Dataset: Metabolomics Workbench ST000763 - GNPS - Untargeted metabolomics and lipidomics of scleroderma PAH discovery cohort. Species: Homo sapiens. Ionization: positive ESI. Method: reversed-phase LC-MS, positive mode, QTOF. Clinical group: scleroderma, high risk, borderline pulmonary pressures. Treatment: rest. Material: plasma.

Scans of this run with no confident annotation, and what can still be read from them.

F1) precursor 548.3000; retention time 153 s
119.0859 34 C9H11+
133.0649 7 C9H9O+
235.1470 2
263.1272 11 C15H19O4+
307.1173 4 C16H19O6+
397.1997 13 C24H29O5+ loss of C9H13NO
411.1799 7 C24H27O6+ loss of C9H15N
531.2729 100 C33H39O6+ loss of NH3
548.2991 9 C33H42NO6+ precursor
Call: C33H42NO6+; most likely C33H38O6 as [M+NH4]+. No structure assigned.

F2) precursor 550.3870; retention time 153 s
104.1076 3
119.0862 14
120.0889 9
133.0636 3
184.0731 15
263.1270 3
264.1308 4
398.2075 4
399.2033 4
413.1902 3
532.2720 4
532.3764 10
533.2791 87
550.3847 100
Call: Ion formula C28H57NO7P+; adduct and structure open.

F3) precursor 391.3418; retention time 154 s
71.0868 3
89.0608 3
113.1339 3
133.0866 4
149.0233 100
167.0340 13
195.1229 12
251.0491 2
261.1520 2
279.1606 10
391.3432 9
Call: Ion formula C22H47O5+; adduct and structure open. A better scan would help confirm this.

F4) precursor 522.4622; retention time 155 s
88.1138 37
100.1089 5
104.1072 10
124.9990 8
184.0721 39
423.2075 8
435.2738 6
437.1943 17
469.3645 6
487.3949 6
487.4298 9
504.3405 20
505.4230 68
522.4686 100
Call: Fragments with one fitting formula: 104.1072 C5H14NO+.

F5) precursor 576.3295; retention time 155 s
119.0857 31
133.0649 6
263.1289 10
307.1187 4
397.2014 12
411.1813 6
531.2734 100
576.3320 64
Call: Mass differences fit C2H7N to 531.2734. Fragments with one fitting formula: 119.0857 C9H11+. Tentative formulas, best first: C28H51NO9P+ 0.39; C35H46NO6+ 0.09.

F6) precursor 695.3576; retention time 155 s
59.0637 15
580.5391 1
581.2413 4 C29H43O8P2+ loss of C6H14N2
637.3054 11 C33H51O8P2+ loss of C2H6N2
638.3102 1
654.3293 2 C33H54NO8P2+ loss of C2H3N
693.1444 1
695.3573 100 C35H57N2O8P2+ precursor
Call: Tentative composition C35H57N2O8P2+. Another ion of the same compound would help confirm this.

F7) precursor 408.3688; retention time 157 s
89.0608 17
133.0863 18
149.0223 4
151.0967 4 C6H15O4+
177.1117 6
195.1232 100 C8H19O5+
391.3424 75 C22H47O5+ loss of NH3
408.3695 48 C22H50NO5+ precursor
Call: Tentatively 2-[2-[2-(2-tetradecoxyethoxy)ethoxy]ethoxy]ethanol, CCCCCCCCCCCCCCOCCOCCOCCOCCO or a related isomer (C22H46O5, [M+NH4]+).
Ranked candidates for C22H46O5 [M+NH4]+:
- 2-[2-[2-(2-tetradecoxyethoxy)ethoxy]ethoxy]ethanol, CCCCCCCCCCCCCCOCCOCCOCCOCCO: 51%
- other: 49%

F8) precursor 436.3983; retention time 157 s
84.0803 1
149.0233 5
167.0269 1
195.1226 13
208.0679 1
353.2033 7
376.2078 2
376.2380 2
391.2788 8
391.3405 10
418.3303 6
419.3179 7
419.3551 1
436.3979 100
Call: Tentatively 2-[2-[2-(2-hexadecoxyethoxy)ethoxy]ethoxy]ethanol, CCCCCCCCCCCCCCCCOCCOCCOCCOCCO or a related isomer (C24H50O5, [M+NH4]+).

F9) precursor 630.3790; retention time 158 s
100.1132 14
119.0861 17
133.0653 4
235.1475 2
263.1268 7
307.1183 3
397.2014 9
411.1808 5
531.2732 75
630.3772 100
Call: Fragments with one fitting formula: 119.0861 C9H11+, 100.1132 C6H14N+. Tentative formulas, best first: C39H52NO6+ 0.20.

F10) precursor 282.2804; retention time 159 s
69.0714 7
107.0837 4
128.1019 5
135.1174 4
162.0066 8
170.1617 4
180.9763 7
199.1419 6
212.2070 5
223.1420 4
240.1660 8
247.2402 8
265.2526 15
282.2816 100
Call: Tentative composition C18H36NO+.

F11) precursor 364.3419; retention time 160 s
89.0613 21
133.0865 8
151.0968 100 C6H15O4+
347.3158 37 C20H43O4+ loss of NH3
364.3428 37 C20H46NO4+ precursor
Call: Likely 2-[2-(2-tetradecoxyethoxy)ethoxy]ethanol, CCCCCCCCCCCCCCOCCOCCOCCO or a close isomer (C20H42O4, [M+NH4]+). Likely class: Organooxygen compounds.
Ranked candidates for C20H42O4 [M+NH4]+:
- 2-[2-(2-tetradecoxyethoxy)ethoxy]ethanol, CCCCCCCCCCCCCCOCCOCCOCCO: 72%
- other: 28%

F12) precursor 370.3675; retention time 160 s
95.0870 2
109.1020 4 C8H13+
111.1169 2
123.1171 4 C9H15+
137.1320 3
151.1472 3
191.1815 3
193.1950 3
309.2135 2
310.2138 9
353.2528 4
353.3420 100 C23H45O2+ loss of NH3
370.3652 12 C23H48NO2+ precursor
Call: C23H48NO2+; most likely C23H44O2 as [M+NH4]+. No structure assigned.

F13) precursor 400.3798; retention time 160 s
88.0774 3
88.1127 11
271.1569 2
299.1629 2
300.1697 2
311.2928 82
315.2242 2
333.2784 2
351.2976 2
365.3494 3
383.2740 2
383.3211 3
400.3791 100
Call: Tentative composition C24H50NO3+. A better scan would help confirm this.

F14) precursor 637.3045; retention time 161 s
337.0236 5 C11H15O8P2+
393.0869 5 C15H23O8P2+
469.1175 3 C21H27O8P2+ loss of C12H24
525.1804 16 C25H35O8P2+ loss of C8H16
581.2418 58 C29H43O8P2+ loss of C4H8
637.3044 100 C33H51O8P2+ precursor
Call: Tentative composition C33H51O8P2+. Another ion of the same compound would help confirm this.

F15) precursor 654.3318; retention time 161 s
337.0243 3
393.0866 3
469.1164 2
525.1797 11 C25H35O8P2+ loss of C8H19N
581.2411 35 C29H43O8P2+ loss of C4H11N
637.3031 100 C33H51O8P2+ loss of NH3
654.3302 17 C33H54NO8P2+ precursor
Call: Tentative composition C33H54NO8P2+.
Ranked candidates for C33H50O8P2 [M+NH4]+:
- CC(C)(C)c1ccc(OP2(=O)OCC3(CO2)COP(=O)(Oc2ccc(C(C)(C)C)cc2C(C)(C)C)OC3)c(C(C)(C)C)c1: 38%
- other: 62%

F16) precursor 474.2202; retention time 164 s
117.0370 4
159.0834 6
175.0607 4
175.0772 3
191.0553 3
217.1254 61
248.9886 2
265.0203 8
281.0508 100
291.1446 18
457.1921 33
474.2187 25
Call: Likely siloxane background ion.

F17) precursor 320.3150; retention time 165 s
57.0746 2
71.0937 3
85.1013 4
89.0609 41
98.9773 2
107.0711 100 C4H11O3+
200.0690 5
237.1322 3
237.1464 3
278.1782 2
303.2920 78 C18H39O3+ loss of NH3
320.3167 44 C18H42NO3+ precursor
Call: Tentatively 2-(2-tetradecoxyethoxy)ethanol, CCCCCCCCCCCCCCOCCOCCO or a related isomer (C18H38O3, [M+NH4]+).
Ranked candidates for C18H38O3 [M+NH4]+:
- 2-(2-tetradecoxyethoxy)ethanol, CCCCCCCCCCCCCCOCCOCCO: 61%
- other: 39%

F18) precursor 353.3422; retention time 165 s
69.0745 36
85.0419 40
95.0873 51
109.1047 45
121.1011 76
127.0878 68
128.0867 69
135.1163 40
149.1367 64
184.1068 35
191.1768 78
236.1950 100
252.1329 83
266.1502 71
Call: Fragments with one fitting formula: 127.0878 C6H11N2O+, 121.1011 C9H13+.

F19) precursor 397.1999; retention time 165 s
119.0849 49 C9H11+
133.0632 10
135.0768 9
181.0990 6
183.1157 3
199.1096 4
207.0981 4
216.9455 2
256.9675 4
263.1291 30 C15H19O4+ loss of C9H10O
310.1788 4
337.0070 4
337.1832 4
397.2027 100 C24H29O5+ precursor
Call: Ion formula C24H29O5+; adduct and structure open. A better scan would help confirm this.

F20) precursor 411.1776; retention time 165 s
100.1150 2
133.0629 92 C7H10NaO+
309.1952 17
327.1812 18
350.9440 5
411.1754 100 C22H28NaO6+ precursor
Call: Tentative composition C22H28NaO6+.

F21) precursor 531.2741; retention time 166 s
119.0860 55 C9H11+
133.0654 11 C9H9O+
135.0805 1
235.1482 3 C18H19+
237.1633 1
243.1010 2
261.1125 1
263.1281 10 C15H19O4+
307.1194 5 C16H19O6+
397.2004 13 C24H29O5+ loss of C9H10O
411.1797 8 C24H27O6+ loss of C9H12
531.2744 100 C33H39O6+ precursor
Call: Tentative composition C33H39O6+. Another ion of the same compound would help confirm this.

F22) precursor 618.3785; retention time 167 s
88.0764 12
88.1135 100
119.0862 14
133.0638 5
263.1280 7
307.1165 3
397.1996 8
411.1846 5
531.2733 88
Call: Fragments with one fitting formula: 119.0862 C9H11+, 88.0764 C4H10NO+.

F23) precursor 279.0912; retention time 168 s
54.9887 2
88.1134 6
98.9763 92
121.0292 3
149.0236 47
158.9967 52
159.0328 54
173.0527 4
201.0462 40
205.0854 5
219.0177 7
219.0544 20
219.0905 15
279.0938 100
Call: Likely metal adduct ion.

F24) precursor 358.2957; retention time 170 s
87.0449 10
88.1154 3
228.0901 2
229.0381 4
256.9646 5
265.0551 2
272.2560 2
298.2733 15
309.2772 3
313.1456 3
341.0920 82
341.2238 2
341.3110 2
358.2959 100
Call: Tentative composition C20H40NO4+.

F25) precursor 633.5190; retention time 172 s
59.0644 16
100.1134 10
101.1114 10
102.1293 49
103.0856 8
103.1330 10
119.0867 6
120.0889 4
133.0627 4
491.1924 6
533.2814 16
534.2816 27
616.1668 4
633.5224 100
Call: Fragments with one fitting formula: 119.0867 C9H11+, 100.1134 C6H14N+.

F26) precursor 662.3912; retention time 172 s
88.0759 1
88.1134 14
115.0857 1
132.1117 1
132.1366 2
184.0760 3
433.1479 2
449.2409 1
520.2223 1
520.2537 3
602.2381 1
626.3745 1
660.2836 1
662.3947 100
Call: Fragments with one fitting formula: 115.0857 C5H11N2O+, 88.0759 C4H10NO+.

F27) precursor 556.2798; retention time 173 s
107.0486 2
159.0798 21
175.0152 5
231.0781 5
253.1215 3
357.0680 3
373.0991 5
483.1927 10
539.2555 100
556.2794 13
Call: Mass differences fit NH3 to 539.2555. Tentative formulas, best first: C33H38N3O5+ 0.41.

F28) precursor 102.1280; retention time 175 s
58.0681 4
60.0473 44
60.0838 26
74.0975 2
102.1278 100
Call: Tentative composition C6H16N+.

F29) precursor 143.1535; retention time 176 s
59.0625 15
60.0468 1
84.0814 8 C5H10N+ loss of C3H9N
101.0327 1
101.1069 17 C5H13N2+ loss of C3H6
102.0909 2
143.1540 100 C8H19N2+ precursor
Call: C8H19N2+; most likely C8H18N2 as [M+H]+. No structure assigned.
Ranked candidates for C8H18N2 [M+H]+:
- N,N'-di(propan-2-yl)ethene-1,2-diamine, CC(C)NC=CNC(C)C: 6%
- N,N'-di(propan-2-yl)ethanimidamide, CC(=NC(C)C)NC(C)C: 6%
- other: 88%
